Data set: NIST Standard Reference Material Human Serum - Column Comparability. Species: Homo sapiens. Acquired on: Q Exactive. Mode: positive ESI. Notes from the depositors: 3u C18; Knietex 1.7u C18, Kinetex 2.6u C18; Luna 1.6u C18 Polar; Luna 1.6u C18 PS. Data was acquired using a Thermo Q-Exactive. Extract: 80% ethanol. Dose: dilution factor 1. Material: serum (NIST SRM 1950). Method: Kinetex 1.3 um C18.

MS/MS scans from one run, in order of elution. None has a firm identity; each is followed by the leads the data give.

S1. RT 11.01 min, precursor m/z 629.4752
strong (>30%): 317.208 [C18H30NaO3+] 629.474 [precursor]
medium (5-30%): 139.911 252.843 463.802
Result: Ion formula probably C37H66NaO6+. Likely class: Glycerolipids. Confidence 0.53.

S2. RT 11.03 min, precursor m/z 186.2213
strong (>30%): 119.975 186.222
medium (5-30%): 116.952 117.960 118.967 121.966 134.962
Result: Ion formula probably C12H28N+. This spectrum alone may not be enough to confirm it.

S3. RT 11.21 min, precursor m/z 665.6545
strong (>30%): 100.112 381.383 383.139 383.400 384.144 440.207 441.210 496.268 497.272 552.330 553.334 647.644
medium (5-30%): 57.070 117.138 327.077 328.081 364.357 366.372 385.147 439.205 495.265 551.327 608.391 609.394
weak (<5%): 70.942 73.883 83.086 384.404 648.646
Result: Likely formula C42H84N2O3 ([M+H]+, ion C42H85N2O3+). Some main peaks are unassigned, so the spectrum may be mixed.

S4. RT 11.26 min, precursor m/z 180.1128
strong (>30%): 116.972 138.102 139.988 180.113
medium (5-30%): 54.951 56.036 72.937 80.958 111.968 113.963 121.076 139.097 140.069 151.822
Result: Ion formula probably C9H14N3O+. This ion alone may not settle the call. Some main peaks are unassigned, so the spectrum may be mixed.

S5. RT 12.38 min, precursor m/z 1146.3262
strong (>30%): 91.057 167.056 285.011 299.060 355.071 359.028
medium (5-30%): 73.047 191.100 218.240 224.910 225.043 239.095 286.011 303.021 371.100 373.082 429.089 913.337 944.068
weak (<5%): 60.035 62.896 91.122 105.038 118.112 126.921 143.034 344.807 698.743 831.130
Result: Reads as siloxane background ion. Confidence 0.95.

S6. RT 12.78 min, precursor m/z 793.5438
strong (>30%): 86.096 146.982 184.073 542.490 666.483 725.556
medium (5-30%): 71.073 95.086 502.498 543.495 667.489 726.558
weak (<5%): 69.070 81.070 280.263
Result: Low-mass fragments fit 95.086 C7H11+, 86.096 C5H12N+.

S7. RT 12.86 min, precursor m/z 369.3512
strong (>30%): 81.070 [C6H9+] 95.085 [C7H11+] 109.101 [C8H13+] 124.087 135.117 [C10H15+] 147.117 [C11H15+] 161.132 [C12H17+] 369.351 [precursor]
medium (5-30%): 55.055 [C4H7+] 57.070 [C4H9+] 67.055 [C5H7+] 69.070 [C5H9+] 71.086 [C5H11+] 83.086 [C6H11+] 90.977 93.070 [C7H9+] 97.101 [C7H13+] 105.070 [C8H9+] 107.085 [C8H11+] 111.117 [C8H15+] 119.086 [C9H11+] 121.101 [C9H13+] 123.117 [C9H15+] 133.101 [C10H13+] 137.133 [C10H17+] 149.132 [C11H17+] 163.147 175.148 [C13H19+] 189.163 [C14H21+] 203.179 [C15H23+] 217.196 [C16H25+] 233.226 [C17H29+] 243.211 [C18H27+] 252.897 257.226 [C19H29+] 323.885
Result: The ion is C27H45+. Confidence 1.00.
Chance of each structure: Cholestan-3-One, CC(C)CCCC(C)C1CCC2C3CCC4CC(=O)CCC4(C)C3CCC12C as [M+H-H2O]+, p=0.18 | 5-beta-cholestan-3-beta,6-beta-diol, CC(C)CCCC(C)C1CCC2C3CC(O)C4CC(O)CCC4(C)C3CCC12C as [M+H-2H2O]+, p=0.07 | 5beta-cholestane-3alpha,7alpha-diol, CC(C)CCCC(C)C1CCC2C3C(O)CC4CC(O)CCC4(C)C3CCC12C as [M+H-2H2O]+, p=0.06 | 5alpha-Hydroxycholesterol, CC(C)CCCC(C)C1CCC2C3CCC4(O)CC(O)CCC4(C)C3CCC12C as [M+H-2H2O]+, p=0.06 | CC(C)CCCC(C)C1CCC2C3CCC4CC(O)CC(O)C4(C)C3CCC12C as [M+H-2H2O]+, p=0.05 | not listed, p=0.58

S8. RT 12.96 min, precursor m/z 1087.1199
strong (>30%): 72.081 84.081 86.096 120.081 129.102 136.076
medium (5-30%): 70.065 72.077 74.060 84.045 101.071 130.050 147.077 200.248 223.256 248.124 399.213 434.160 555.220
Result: Low-mass fragments fit 147.077 C5H11N2O3+, 136.076 C8H10NO+, 130.050 C5H8NO3+, 129.102 C6H13N2O+, 120.081 C8H10N+, 101.071 C4H9N2O+, 86.096 C5H12N+, 84.081 C5H10N+, 84.045 C4H6NO+, 74.060 C3H8NO+, 72.081 C4H10N+, 70.065 C4H8N+.
